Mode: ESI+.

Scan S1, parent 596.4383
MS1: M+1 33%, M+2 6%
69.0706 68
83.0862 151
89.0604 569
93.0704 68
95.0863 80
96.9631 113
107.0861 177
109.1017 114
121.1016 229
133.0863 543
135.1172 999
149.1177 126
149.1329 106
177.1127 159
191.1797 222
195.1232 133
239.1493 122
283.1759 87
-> Ion formula probably C30H62NO10+. RT 5.0 min. Energy setting: 27.5.
Peaks: 69.0706: C5H9+; 83.0862: C6H11+; 89.0604: C4H9O2+; 93.0704: C7H9+; 95.0863: C7H11+; 107.0861: C8H11+; 109.1017: C8H13+; 121.1016: C9H13+; 133.0863: C6H13O3+; 135.1172: C10H15+; 149.1177: C7H17O3+; 149.1329: C11H17+; 177.1127: C8H17O4+; 191.1797: C14H23+; 195.1232: C8H19O5+; 239.1493: C10H23O6+; 283.1759: C12H27O7+

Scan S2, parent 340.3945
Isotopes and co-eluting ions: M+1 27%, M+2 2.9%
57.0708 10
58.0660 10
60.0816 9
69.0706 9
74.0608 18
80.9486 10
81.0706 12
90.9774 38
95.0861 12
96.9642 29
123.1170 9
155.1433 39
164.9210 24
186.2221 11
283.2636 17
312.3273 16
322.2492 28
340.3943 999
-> Small ions: 123.1170 C9H15+, 95.0861 C7H11+, 81.0706 C6H9+, 74.0608 C3H8NO+, 69.0706 C5H9+. RT 4.9 min. Energy setting: 27.5.

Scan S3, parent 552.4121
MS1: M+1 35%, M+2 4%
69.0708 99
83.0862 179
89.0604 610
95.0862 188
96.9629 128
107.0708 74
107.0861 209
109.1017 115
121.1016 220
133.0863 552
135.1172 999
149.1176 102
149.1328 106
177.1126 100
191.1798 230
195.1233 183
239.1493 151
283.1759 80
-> Ion formula probably C28H58NO9+. RT 5.0 min. Energy setting: 27.5.
Peaks: 69.0708: C5H9+; 83.0862: C6H11+; 89.0604: C4H9O2+; 95.0862: C7H11+; 107.0708: C4H11O3+; 107.0861: C8H11+; 109.1017: C8H13+; 121.1016: C9H13+; 133.0863: C6H13O3+; 135.1172: C10H15+; 149.1176: C7H17O3+; 149.1328: C11H17+; 177.1126: C8H17O4+; 191.1798: C14H23+; 195.1233: C8H19O5+; 239.1493: C10H23O6+; 283.1759: C12H27O7+

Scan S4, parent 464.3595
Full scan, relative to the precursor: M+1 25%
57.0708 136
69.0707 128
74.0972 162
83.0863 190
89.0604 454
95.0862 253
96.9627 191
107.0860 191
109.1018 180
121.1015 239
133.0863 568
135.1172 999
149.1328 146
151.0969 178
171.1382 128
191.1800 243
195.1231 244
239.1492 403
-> Ion formula probably C24H50NO7+. This spectrum alone may not be enough to confirm it. RT 4.8 min. Energy setting: 27.5.
Ranked candidates for C24H46O7 [M+NH4]+: 0.48 Tetraethylene glycol di(2-ethylhexanoate), CCCCC(CC)C(=O)OCCOCCOCCOCCOC(=O)C(CC)CCCC; 0.03 2-[2-[2-(2-octanoyloxyethoxy)ethoxy]ethoxy]ethyl octanoate, CCCCCCCC(=O)OCCOCCOCCOCCOC(=O)CCCCCCC; 0.49 not listed
Peaks: 57.0708: C4H9+; 69.0707: C5H9+; 83.0863: C6H11+; 95.0862: C7H11+; 107.0860: C8H11+; 109.1018: C8H13+; 121.1015: C9H13+; 135.1172: C10H15+; 149.1328: C11H17+; 151.0969: C6H15O4+; 171.1382: C10H19O2+; 191.1800: C14H23+; 195.1231: C8H19O5+; 239.1492: C10H23O6+

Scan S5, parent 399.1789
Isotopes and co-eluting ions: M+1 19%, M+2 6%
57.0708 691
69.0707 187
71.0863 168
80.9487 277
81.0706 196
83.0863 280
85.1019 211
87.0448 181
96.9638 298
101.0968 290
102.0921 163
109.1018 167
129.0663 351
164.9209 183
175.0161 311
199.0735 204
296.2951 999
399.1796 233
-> The ion is C18H32KO7+. Likely class: Carboxylic acids and derivatives. Another ion of the same compound would help confirm this. RT 4.9 min. Energy setting: 27.5.
Peaks: 57.0708: C4H9+; 69.0707: C5H9+; 71.0863: C5H11+; 81.0706: C6H9+; 83.0863: C6H11+; 85.1019: C6H13+; 87.0448: C4H7O2+; 101.0968: C6H13O+; 109.1018: C8H13+; 175.0161: C8H8KO2+; 199.0735: C8H16KO3+; 399.1796: C18H32KO7+ (precursor)

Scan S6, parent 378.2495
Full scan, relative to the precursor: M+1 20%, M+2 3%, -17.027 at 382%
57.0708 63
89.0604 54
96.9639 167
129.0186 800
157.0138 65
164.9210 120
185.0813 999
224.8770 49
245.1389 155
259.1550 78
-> Likely Tributyl citrate, CCCCOC(=O)CC(O)(CC(=O)OCCCC)C(=O)OCCCC (C18H32O7, [M+NH4]+). Likely class: Carboxylic acids and derivatives. RT 4.9 min. Energy setting: 27.5.
Ranked candidates for C18H32O7 [M+NH4]+: 0.72 Tributyl citrate, CCCCOC(=O)CC(O)(CC(=O)OCCCC)C(=O)OCCCC; 0.05 tris(2-methylpropyl) 2-hydroxypropane-1,2,3-tricarboxylate, CC(C)COC(=O)CC(O)(CC(=O)OCC(C)C)C(=O)OCC(C)C; 0.03 dibutyl 2-(1-butylperoxyethenyl)-2-hydroxybutanedioate, C=C(OOCCCC)C(O)(CC(=O)OCCCC)C(=O)OCCCC; 0.20 not listed
Peaks: 57.0708: C4H9+ (piece *CCCC); 89.0604: C4H9O2+; 129.0186: C5H5O4+; 157.0138: C6H5O5+; 185.0813: C9H13O4+; 245.1389: C12H21O5+ (piece *C(O)(CC(=O)OCCCC)C(=O)OCCCC); 259.1550: C13H23O5+

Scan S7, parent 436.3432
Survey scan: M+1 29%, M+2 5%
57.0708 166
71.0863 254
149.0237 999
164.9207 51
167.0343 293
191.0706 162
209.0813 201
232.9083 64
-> Tentatively Diisononyl phthalate, CC(C)CCCCCCOC(=O)c1ccccc1C(=O)OCCCCCCC(C)C or a related isomer (C26H42O4, [M+NH4]+). Likely class: Benzene and substituted derivatives. RT 5.0 min. Energy setting: 27.5.
Ranked candidates for C26H42O4 [M+NH4]+: 0.27 Diisononyl phthalate, CC(C)CCCCCCOC(=O)c1ccccc1C(=O)OCCCCCCC(C)C; 0.03 3-O-pentadecyl 1-O-propyl benzene-1,3-dicarboxylate, CCCCCCCCCCCCCCCOC(=O)c1cccc(C(=O)OCCC)c1; 0.03 Dinonyl phthalate, CCCCCCCCCOC(=O)c1ccccc1C(=O)OCCCCCCCCC; 0.03 Octyl decyl phthalate, CCCCCCCCCCOC(=O)c1ccccc1C(=O)OCCCCCCCC; 0.64 not listed
Peaks: 57.0708: C4H9+; 71.0863: C5H11+; 149.0237: C8H5O3+; 167.0343: C8H7O4+; 191.0706: C11H11O3+; 209.0813: C11H13O4+

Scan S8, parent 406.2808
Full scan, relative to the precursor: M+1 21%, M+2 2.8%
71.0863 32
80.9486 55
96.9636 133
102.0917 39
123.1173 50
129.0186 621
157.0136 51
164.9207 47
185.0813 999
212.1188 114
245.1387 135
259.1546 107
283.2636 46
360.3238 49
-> Tentatively CCCCCCOC(=O)C(O)(CC(=O)OCCCC)CC(=O)OCCCC or a related isomer (C20H36O7, [M+NH4]+). Likely class: Carboxylic acids and derivatives. RT 5.0 min. Energy setting: 27.5.
Ranked candidates for C20H36O7 [M+NH4]+: 0.41 CCCCCCOC(=O)C(O)(CC(=O)OCCCC)CC(=O)OCCCC; 0.07 CCCCCCOC(=O)CC(O)(CC(=O)OCCCC)C(=O)OCCCC (in silico); 0.52 not listed
Peaks: 123.1173: C9H15+; 129.0186: C5H5O4+; 157.0136: C6H5O5+; 185.0813: C9H13O4+; 245.1387: C12H21O5+; 259.1546: C13H23O5+; 283.2636: C18H35O2+

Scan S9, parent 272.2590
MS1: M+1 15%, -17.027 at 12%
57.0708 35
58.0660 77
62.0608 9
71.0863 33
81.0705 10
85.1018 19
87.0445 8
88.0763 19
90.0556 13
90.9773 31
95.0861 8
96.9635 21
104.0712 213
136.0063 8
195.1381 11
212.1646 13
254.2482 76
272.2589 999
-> [M+H]+ of C16H33NO2; probably 2-(Dodecyldimethylammonio)acetate, CCCCCCCCCCCC[N+](C)(C)CC(=O)[O-] or a near isomer. RT 5.0 min. Energy setting: 27.5.
Ranked candidates for C16H33NO2 [M+H]+: 0.72 2-(Dodecyldimethylammonio)acetate, CCCCCCCCCCCC[N+](C)(C)CC(=O)[O-]; 0.28 not listed
Peaks: 57.0708: C4H9+; 58.0660: C3H8N+; 62.0608: C2H8NO+; 71.0863: C5H11+; 81.0705: C6H9+; 85.1018: C6H13+; 88.0763: C4H10NO+; 90.0556: C3H8NO2+; 104.0712: C4H10NO2+; 254.2482: C16H32NO+; 272.2589: C16H34NO2+ (precursor)

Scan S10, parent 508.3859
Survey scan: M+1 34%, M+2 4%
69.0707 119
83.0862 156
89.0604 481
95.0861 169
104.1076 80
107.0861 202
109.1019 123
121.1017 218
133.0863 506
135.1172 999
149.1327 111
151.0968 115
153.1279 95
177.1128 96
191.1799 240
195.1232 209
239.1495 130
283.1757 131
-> C26H54NO8+; most likely C26H50O8 as [M+NH4]+. No structure assigned. RT 4.8 min. Energy setting: 27.5.
Peaks: 69.0707: C5H9+; 83.0862: C6H11+; 89.0604: C4H9O2+; 95.0861: C7H11+; 107.0861: C8H11+; 109.1019: C8H13+; 121.1017: C9H13+; 133.0863: C6H13O3+; 135.1172: C10H15+; 149.1327: C11H17+; 151.0968: C6H15O4+; 153.1279: C10H17O+; 177.1128: C8H17O4+; 191.1799: C14H23+; 195.1232: C8H19O5+; 239.1495: C10H23O6+; 283.1757: C12H27O7+

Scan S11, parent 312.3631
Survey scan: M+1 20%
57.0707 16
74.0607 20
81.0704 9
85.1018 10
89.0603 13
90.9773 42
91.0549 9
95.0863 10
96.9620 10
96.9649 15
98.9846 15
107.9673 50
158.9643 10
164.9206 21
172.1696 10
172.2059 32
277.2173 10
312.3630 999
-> Small ions: 95.0863 C7H11+, 91.0549 C7H7+, 89.0603 C4H9O2+, 85.1018 C6H13+, 81.0704 C6H9+, 74.0607 C3H8NO+. RT 5.0 min. Energy setting: 27.5.

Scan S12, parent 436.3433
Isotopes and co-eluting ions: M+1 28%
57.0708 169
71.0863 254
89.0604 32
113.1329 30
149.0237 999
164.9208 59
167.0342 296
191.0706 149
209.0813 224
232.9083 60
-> Tentatively Diisononyl phthalate, CC(C)CCCCCCOC(=O)c1ccccc1C(=O)OCCCCCCC(C)C or a related isomer (C26H42O4, [M+NH4]+). Likely class: Benzene and substituted derivatives. RT 4.8 min. Energy setting: 27.5.
Ranked candidates for C26H42O4 [M+NH4]+: 0.27 Diisononyl phthalate, CC(C)CCCCCCOC(=O)c1ccccc1C(=O)OCCCCCCC(C)C; 0.03 3-O-pentadecyl 1-O-propyl benzene-1,3-dicarboxylate, CCCCCCCCCCCCCCCOC(=O)c1cccc(C(=O)OCCC)c1; 0.03 Dinonyl phthalate, CCCCCCCCCOC(=O)c1ccccc1C(=O)OCCCCCCCCC; 0.03 Octyl decyl phthalate, CCCCCCCCCCOC(=O)c1ccccc1C(=O)OCCCCCCCC; 0.64 not listed
Peaks: 57.0708: C4H9+; 71.0863: C5H11+; 149.0237: C8H5O3+; 167.0342: C8H7O4+; 191.0706: C11H11O3+; 209.0813: C11H13O4+

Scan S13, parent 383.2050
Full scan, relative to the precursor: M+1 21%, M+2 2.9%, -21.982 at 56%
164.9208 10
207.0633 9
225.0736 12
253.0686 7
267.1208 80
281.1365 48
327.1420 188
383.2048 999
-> Likely Tributyl citrate, CCCCOC(=O)CC(O)(CC(=O)OCCCC)C(=O)OCCCC (C18H32O7, [M+Na]+). Likely class: Carboxylic acids and derivatives. RT 4.9 min. Energy setting: 27.5.
Ranked candidates for C18H32O7 [M+Na]+: 0.89 Tributyl citrate, CCCCOC(=O)CC(O)(CC(=O)OCCCC)C(=O)OCCCC; 0.06 tris(2-methylpropyl) 2-hydroxypropane-1,2,3-tricarboxylate, CC(C)COC(=O)CC(O)(CC(=O)OCC(C)C)C(=O)OCC(C)C; 0.05 not listed
Peaks: 207.0633: C9H12NaO4+; 225.0736: C9H14NaO5+; 267.1208: C12H20NaO5+; 281.1365: C13H22NaO5+; 327.1420: C14H24NaO7+; 383.2048: C18H32NaO7+ (precursor)

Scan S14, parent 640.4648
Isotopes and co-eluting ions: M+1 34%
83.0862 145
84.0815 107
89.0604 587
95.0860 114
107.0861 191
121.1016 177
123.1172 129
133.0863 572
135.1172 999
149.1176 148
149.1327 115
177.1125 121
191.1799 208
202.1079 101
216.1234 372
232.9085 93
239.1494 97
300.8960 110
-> Ion formula probably C32H66NO11+. This spectrum alone may not be enough to confirm it. RT 5.0 min. Energy setting: 27.5.
Peaks: 83.0862: C6H11+; 89.0604: C4H9O2+; 95.0860: C7H11+; 107.0861: C8H11+; 121.1016: C9H13+; 123.1172: C9H15+; 133.0863: C6H13O3+; 135.1172: C10H15+; 149.1176: C7H17O3+; 149.1327: C11H17+; 177.1125: C8H17O4+; 191.1799: C14H23+; 202.1079: C9H16NO4+; 216.1234: C10H18NO4+; 239.1494: C10H23O6+

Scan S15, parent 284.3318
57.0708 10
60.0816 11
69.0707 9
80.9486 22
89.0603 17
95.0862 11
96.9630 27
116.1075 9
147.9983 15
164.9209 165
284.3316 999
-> Ion formula probably C19H42N+. This spectrum alone may not be enough to confirm it. The spectrum may be mixed. RT 4.9 min. Energy setting: 27.5.

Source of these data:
Source: Homo sapiens
MS platform: Thermo Q Exactive Orbitrap
Study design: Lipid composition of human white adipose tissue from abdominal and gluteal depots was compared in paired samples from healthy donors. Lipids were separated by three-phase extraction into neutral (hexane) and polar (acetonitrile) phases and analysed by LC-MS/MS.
Extract: acetonitrile phase (polar lipids)
Clinical group: healthy
Material: adipose tissue
Sample: sample source: Gluteal WAT; extraction phase: ACN
Study: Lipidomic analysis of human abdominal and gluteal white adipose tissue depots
